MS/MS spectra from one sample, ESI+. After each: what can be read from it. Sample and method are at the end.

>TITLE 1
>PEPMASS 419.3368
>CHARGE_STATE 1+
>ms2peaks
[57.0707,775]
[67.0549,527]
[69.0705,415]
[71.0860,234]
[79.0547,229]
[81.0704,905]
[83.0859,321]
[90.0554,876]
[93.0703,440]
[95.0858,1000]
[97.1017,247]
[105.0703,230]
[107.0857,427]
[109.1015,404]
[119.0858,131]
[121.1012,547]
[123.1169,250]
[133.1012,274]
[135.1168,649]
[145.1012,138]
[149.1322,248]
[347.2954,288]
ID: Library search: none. No confident formula. Small ions: 135.1168 C10H15+, 95.0858 C7H11+, 90.0554 C3H8NO2+, 81.0704 C6H9+, 67.0549 C5H7+. Retention 4.5 min.

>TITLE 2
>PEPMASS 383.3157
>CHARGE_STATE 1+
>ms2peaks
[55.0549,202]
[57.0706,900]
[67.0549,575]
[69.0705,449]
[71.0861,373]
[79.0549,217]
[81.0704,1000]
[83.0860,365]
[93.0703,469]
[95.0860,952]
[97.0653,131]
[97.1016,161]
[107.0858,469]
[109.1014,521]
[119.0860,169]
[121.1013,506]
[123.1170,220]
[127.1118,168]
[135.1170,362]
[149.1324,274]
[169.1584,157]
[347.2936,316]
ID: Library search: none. No confident formula. Small ions: 109.1014 C8H13+, 95.0860 C7H11+, 93.0703 C7H9+, 81.0704 C6H9+, 67.0549 C5H7+. Retention 4.5 min.

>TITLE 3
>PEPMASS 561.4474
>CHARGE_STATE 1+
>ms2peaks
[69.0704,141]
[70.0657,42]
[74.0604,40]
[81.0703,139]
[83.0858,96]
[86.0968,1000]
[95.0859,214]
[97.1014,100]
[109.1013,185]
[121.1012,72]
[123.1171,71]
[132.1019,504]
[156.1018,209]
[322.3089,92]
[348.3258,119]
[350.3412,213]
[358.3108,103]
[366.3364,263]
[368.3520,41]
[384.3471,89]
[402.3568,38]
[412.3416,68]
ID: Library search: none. No confident formula. Small ions: 156.1018 C8H14NO2+, 132.1019 C6H14NO2+, 109.1013 C8H13+, 95.0859 C7H11+, 86.0968 C5H12N+. Often a marker: 86.0968 (leucine or isoleucine immonium); isomers are possible. Retention 4.5 min.

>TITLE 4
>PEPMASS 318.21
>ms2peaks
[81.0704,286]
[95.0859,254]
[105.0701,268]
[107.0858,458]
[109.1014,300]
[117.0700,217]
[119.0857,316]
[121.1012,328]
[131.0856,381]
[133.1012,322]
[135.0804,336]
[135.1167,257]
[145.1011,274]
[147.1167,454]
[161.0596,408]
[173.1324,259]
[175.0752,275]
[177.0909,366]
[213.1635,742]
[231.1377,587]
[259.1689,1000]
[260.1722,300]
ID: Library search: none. No confident formula. Small ions: 109.1014 C8H13+, 107.0858 C8H11+, 105.0701 C8H9+, 95.0859 C7H11+, 81.0704 C6H9+. Retention 4.6 min.

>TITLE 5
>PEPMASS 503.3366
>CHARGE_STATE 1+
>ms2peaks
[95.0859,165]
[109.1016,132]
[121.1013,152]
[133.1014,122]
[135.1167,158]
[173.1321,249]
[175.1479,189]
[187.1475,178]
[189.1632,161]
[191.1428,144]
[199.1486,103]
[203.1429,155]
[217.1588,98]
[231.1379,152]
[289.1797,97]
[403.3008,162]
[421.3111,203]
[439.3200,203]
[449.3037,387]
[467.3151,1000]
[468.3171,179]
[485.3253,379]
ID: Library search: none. No confident formula. Small ions: 173.1321 C13H17+, 135.1167 C10H15+, 133.1014 C10H13+, 109.1016 C8H13+, 95.0859 C7H11+. Retention 4.6 min.

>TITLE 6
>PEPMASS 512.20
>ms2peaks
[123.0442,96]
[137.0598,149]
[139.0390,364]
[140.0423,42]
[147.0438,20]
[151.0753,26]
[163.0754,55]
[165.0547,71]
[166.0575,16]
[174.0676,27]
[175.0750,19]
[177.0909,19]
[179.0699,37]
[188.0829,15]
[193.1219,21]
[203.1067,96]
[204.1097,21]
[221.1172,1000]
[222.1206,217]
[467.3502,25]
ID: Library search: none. No confident formula. Small ions: 139.0390 C7H7O3+, 123.0442 C7H7O2+. Retention 4.6 min.

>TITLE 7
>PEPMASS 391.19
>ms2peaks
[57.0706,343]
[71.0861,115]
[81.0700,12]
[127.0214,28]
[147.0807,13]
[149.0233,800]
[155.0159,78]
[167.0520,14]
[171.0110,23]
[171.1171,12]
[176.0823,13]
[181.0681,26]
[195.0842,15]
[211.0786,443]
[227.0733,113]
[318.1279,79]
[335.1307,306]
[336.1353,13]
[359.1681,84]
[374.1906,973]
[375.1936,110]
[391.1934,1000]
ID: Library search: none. No confident formula. Small ions: 71.0861 C5H11+, 57.0706 C4H9+. Retention 4.6 min.

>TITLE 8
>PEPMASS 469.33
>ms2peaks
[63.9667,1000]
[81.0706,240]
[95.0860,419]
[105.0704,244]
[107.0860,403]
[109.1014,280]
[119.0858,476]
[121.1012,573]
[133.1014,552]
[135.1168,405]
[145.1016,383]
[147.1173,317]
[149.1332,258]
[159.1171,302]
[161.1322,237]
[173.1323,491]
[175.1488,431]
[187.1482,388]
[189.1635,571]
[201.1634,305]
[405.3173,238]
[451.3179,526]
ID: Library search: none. No confident formula. Small ions: 173.1323 C13H17+, 135.1168 C10H15+, 133.1014 C10H13+, 119.0858 C9H11+, 95.0860 C7H11+. Retention 4.6 min.

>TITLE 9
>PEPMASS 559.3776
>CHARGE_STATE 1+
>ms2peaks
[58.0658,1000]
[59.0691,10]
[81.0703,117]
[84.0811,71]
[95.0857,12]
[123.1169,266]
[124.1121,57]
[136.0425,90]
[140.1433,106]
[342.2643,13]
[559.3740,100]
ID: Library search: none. No confident formula. Small ions: 140.1433 C9H18N+, 123.1169 C9H15+, 84.0811 C5H10N+, 81.0703 C6H9+, 58.0658 C3H8N+. Retention 4.6 min.

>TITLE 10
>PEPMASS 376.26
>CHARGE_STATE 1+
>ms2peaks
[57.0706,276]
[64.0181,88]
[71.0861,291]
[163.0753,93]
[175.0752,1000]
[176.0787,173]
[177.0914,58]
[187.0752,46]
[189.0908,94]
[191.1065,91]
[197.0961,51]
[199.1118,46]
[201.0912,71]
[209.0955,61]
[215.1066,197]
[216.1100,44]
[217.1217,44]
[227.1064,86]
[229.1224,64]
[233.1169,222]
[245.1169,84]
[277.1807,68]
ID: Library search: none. No confident formula. Small ions: 71.0861 C5H11+, 64.0181 C4H2N+, 57.0706 C4H9+. Retention 4.6 min.

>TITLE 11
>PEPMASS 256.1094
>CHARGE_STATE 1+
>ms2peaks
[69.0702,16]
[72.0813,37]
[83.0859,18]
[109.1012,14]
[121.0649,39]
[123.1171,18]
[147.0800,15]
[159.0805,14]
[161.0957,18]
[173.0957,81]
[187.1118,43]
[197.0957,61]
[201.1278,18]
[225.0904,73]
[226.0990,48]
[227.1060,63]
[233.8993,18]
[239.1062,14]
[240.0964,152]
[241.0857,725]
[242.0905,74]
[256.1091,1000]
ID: Likely calcium adduct ion: CaC10H20N2O3+. Retention 4.6 min.

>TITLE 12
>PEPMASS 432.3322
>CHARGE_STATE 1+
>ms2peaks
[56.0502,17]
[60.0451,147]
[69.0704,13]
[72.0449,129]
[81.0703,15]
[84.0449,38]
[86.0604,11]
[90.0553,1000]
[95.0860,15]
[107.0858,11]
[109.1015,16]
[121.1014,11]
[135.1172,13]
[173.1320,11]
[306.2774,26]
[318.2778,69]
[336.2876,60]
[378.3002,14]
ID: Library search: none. No confident formula. Small ions: 90.0553 C3H8NO2+, 72.0449 C3H6NO+, 60.0451 C2H6NO+. Retention 4.7 min.

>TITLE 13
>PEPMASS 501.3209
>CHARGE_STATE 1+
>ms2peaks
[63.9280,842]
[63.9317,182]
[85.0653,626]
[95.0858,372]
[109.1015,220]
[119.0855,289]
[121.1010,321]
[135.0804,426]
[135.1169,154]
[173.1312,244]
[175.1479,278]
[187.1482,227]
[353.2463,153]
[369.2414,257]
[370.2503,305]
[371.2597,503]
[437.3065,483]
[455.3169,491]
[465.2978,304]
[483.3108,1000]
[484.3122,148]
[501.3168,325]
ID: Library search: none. No confident formula. Small ions: 135.0804 C9H11O+, 119.0855 C9H11+, 109.1015 C8H13+, 95.0858 C7H11+, 85.0653 C5H9O+. Retention 4.7 min.

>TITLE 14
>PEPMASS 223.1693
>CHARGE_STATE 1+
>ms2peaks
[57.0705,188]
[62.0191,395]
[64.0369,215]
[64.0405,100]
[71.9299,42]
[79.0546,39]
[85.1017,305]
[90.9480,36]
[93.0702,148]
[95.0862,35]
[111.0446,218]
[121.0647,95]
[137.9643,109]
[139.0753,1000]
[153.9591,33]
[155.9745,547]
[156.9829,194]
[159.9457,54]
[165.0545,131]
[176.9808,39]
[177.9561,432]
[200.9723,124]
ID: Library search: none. No confident formula. Small ions: 121.0647 C8H9O+, 111.0446 C6H7O2+, 93.0702 C7H9+, 85.1017 C6H13+, 57.0705 C4H9+. Retention 4.7 min.

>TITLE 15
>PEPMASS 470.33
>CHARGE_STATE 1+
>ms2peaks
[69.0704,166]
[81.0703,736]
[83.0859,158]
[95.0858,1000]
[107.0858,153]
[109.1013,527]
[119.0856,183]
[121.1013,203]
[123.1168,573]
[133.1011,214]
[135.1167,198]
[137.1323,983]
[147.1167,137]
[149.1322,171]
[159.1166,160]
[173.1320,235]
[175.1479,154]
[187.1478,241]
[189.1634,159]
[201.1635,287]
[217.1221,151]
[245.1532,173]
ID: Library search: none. No confident formula. Small ions: 137.1323 C10H17+, 123.1168 C9H15+, 109.1013 C8H13+, 95.0858 C7H11+, 81.0703 C6H9+. Retention 4.7 min.

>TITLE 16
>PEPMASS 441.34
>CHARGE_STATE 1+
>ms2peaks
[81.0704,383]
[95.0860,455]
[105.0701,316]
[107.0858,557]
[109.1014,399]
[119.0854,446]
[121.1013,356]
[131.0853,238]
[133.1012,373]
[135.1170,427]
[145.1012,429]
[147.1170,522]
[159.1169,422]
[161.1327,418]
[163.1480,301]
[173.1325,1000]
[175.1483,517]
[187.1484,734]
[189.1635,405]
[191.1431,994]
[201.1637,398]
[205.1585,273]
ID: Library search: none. No confident formula. Small ions: 173.1325 C13H17+, 147.1170 C11H15+, 119.0854 C9H11+, 107.0858 C8H11+, 95.0860 C7H11+. Retention 4.7 min.

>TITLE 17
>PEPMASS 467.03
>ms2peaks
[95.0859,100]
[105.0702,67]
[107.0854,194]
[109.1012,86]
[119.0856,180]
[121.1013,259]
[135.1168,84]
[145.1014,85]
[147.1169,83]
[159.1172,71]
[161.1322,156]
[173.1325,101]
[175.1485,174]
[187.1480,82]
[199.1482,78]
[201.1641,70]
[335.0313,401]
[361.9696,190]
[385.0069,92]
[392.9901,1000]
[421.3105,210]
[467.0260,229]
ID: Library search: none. No confident formula. Small ions: 173.1325 C13H17+, 161.1322 C12H17+, 119.0856 C9H11+, 107.0854 C8H11+, 95.0859 C7H11+. Retention 4.7 min.

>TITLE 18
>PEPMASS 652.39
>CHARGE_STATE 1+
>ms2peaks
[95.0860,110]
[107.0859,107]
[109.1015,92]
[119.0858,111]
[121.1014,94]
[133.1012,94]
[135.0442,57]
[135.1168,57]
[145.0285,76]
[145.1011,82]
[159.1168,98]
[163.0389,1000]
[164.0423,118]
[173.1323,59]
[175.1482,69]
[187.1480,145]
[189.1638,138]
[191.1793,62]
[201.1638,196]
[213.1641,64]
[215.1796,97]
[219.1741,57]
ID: Likely formula C39H54O8 ([M+H]+, ion C39H55O8+). What was isolated is the M+1 isotope of that ion. Retention 4.7 min.

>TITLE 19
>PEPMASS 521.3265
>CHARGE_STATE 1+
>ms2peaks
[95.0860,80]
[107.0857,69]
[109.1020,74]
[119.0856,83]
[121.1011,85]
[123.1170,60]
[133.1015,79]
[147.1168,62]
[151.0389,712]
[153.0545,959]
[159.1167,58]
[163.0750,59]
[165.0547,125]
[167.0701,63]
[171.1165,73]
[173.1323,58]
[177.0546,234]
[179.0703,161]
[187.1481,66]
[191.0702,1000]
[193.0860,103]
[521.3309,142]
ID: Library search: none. No confident formula. Small ions: 171.1165 C13H15+, 153.0545 C8H9O3+, 133.1015 C10H13+, 119.0856 C9H11+, 95.0860 C7H11+. Retention 4.8 min.

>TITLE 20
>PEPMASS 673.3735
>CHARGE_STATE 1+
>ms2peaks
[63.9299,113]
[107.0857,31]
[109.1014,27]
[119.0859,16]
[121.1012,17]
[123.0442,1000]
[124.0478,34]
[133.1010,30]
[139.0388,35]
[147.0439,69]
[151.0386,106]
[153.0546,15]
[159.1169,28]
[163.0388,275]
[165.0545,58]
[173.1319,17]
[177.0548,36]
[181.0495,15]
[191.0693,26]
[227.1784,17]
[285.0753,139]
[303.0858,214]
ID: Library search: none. No confident formula. Small ions: 123.0442 C7H7O2+. Retention 4.8 min.

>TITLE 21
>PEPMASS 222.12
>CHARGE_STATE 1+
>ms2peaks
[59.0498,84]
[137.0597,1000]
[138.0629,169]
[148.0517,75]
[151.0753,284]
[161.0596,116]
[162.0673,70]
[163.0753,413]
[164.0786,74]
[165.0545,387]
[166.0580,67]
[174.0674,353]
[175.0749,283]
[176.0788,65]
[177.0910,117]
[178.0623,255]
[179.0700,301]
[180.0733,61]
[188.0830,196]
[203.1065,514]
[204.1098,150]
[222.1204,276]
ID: Ion formula C13H17O3+; adduct and structure open. What was isolated is the M+1 isotope of that ion. Retention 4.8 min.

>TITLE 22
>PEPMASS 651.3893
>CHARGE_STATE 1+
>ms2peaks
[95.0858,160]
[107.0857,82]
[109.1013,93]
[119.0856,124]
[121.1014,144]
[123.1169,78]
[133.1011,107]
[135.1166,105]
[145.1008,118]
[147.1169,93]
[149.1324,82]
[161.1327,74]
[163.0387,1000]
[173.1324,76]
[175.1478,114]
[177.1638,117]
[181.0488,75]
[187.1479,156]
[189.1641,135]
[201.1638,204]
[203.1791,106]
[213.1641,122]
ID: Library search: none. No confident formula. Small ions: 147.1169 C11H15+, 135.1166 C10H15+, 133.1011 C10H13+, 119.0856 C9H11+, 95.0858 C7H11+. Retention 4.8 min.

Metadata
Sample origin: Euphorbiaceae
MS platform: Q-Exactive Plus
Preparation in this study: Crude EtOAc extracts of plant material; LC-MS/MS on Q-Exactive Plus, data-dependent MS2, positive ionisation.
Sample: extract: ethyl acetate; method: Q-Exactive Plus, ddMS2, positive mode; material: plant crude extract; setting: New Caledonia
Project: New Caledonian Euphorbiaceae part2
